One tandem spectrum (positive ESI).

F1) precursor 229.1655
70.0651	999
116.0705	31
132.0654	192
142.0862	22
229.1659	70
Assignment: By mass alone: 70.0651 C4H8N+. Commonly read as 70.0651 (proline immonium), though other structures fit. Formula candidates: C10H21N4O2+ 0.31. Collision energy 30.
